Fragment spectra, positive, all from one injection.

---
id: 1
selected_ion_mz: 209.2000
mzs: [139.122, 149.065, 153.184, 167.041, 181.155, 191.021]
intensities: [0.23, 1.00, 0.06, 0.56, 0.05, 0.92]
Tentative composition C13H25N2+. A better scan would help confirm this. Much of the strong signal is not assigned to this ion. Retention 22.9 min.

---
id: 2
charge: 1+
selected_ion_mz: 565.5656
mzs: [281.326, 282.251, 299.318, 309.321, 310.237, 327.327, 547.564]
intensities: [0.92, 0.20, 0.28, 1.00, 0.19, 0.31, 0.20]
The ion is C36H73N2O2+. A better scan would help confirm this. Much of the strong signal is not assigned to this ion. Retention 22.8 min.

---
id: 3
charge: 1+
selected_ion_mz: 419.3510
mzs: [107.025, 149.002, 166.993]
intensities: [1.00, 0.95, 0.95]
Tentative composition C27H47O3+. A better scan would help confirm this. Much of the strong signal is not assigned to this ion. Retention 23.3 min.

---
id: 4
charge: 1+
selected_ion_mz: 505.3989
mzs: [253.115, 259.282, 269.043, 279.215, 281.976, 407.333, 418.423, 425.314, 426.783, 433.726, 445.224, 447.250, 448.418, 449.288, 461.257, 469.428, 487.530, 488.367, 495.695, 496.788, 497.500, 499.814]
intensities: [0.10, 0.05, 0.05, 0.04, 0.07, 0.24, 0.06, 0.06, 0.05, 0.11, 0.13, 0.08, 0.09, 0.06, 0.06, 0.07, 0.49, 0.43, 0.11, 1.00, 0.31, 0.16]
Tentative composition C30H53N2O4+. Retention 23.1 min.

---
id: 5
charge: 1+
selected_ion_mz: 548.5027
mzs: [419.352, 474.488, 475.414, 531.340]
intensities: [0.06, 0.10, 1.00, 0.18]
Likely Irganox 1076, CCCCCCCCCCCCCCCCCCOC(=O)CCc1cc(C(C)(C)C)c(O)c(C(C)(C)C)c1 or a close isomer (C35H62O3, [M+NH4]+). Class: Fatty Acyls. A better scan would help confirm this. Retention 23.3 min.
Candidates for C35H62O3 [M+NH4]+, with the chance of each: Irganox 1076, CCCCCCCCCCCCCCCCCCOC(=O)CCc1cc(C(C)(C)C)c(O)c(C(C)(C)C)c1: 0.78; not listed: 0.22
Annotated peaks: 419.352 = C27H47O3+; 475.414 = C31H55O3+ loss of C4H11N

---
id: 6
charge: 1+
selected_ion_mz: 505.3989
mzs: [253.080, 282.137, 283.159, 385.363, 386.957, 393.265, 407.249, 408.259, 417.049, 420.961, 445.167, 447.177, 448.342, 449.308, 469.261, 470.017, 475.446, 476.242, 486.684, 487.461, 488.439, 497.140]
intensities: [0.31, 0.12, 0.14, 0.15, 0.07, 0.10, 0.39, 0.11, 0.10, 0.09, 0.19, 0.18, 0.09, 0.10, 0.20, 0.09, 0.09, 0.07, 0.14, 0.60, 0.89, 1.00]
Tentative composition C30H53N2O4+. A better scan would help confirm this. Much of the strong signal is not assigned to this ion. Retention 23.5 min.

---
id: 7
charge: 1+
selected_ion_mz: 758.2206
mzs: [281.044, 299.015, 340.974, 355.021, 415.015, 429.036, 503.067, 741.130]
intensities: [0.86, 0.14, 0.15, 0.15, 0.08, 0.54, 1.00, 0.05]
Reads as siloxane background ion. A better scan would help confirm this. Retention 22.7 min.

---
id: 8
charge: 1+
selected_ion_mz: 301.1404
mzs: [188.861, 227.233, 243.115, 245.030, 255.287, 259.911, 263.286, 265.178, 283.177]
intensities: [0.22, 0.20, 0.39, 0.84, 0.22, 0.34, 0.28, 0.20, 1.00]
Tentative composition C16H22NaO4+. Retention 22.6 min.

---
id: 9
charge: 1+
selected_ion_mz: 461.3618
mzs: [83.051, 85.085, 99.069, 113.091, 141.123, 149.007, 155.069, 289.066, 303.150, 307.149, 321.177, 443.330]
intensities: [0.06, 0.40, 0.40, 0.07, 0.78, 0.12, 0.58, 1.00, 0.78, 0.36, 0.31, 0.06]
The ion is C29H49O4+. A better scan would help confirm this. Much of the strong signal is not assigned to this ion. Retention 22.9 min.

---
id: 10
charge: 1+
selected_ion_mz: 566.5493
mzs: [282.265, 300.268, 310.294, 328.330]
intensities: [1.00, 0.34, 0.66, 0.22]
The ion is C36H72NO3+. A better scan would help confirm this. Much of the strong signal is not assigned to this ion. Retention 23.5 min.

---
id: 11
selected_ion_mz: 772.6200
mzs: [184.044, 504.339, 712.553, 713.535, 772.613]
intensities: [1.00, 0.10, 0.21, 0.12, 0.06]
The ion is C44H87NO7P+. A better scan would help confirm this. Retention 22.7 min.

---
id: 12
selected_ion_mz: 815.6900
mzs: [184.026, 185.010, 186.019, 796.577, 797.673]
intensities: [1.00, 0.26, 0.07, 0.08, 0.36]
Tentative composition C47H94N2O6P+. The selected precursor is its M+2 isotope peak. Retention 23.2 min.

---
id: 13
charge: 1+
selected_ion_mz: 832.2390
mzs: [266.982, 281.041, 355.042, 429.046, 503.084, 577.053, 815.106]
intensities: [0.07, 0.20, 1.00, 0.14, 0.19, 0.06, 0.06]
Reads as siloxane background ion. A better scan would help confirm this. Retention 23.5 min.

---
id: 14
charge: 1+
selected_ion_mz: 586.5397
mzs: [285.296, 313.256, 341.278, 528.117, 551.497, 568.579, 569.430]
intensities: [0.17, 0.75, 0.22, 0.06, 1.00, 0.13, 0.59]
The ion is C35H72NO5+. Retention 23.2 min.

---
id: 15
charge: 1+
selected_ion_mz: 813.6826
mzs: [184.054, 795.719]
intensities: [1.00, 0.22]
Tentative composition C47H94N2O6P+. A better scan would help confirm this. Retention 23.4 min.

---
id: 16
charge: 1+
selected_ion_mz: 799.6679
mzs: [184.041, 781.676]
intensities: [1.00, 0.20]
The ion is C46H92N2O6P+. A better scan would help confirm this. Retention 22.5 min.

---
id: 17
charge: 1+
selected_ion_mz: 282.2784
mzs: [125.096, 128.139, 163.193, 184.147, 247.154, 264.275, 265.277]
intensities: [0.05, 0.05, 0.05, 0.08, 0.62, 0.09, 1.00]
Tentative composition C18H36NO+. Retention 23.4 min.
Annotated peaks: 125.096 = C8H13O+

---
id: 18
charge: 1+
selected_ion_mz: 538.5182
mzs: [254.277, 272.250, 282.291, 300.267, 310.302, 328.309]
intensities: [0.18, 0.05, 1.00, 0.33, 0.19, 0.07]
Tentative composition C34H68NO3+. Retention 22.4 min.

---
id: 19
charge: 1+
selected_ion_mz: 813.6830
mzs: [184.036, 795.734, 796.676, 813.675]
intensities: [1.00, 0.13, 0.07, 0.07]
A weak lead: SM 42:2;O2, C47H93N2O6P, [M+H]+. Retention 22.6 min.
Annotated peaks: 184.036 = C4H11NO5P+; 813.675 = C47H94N2O6P+ (precursor)

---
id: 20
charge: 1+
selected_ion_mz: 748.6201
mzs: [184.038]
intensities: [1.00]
Tentative composition C42H87NO7P+. A better scan would help confirm this. Retention 22.7 min.

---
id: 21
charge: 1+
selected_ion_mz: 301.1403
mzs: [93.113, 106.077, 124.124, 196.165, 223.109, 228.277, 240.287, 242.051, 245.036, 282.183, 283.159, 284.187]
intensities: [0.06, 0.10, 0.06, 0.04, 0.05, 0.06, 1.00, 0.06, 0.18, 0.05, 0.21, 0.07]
The ion is C16H22NaO4+. Another ion of the same compound would help confirm this. Retention 23.1 min.

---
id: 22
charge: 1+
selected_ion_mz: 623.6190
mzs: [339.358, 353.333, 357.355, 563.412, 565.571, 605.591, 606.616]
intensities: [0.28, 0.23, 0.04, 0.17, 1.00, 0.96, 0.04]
Reads as inorganic or metal-containing ion. Retention 22.8 min.

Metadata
Instrument: LTQ Velos ETD
Sample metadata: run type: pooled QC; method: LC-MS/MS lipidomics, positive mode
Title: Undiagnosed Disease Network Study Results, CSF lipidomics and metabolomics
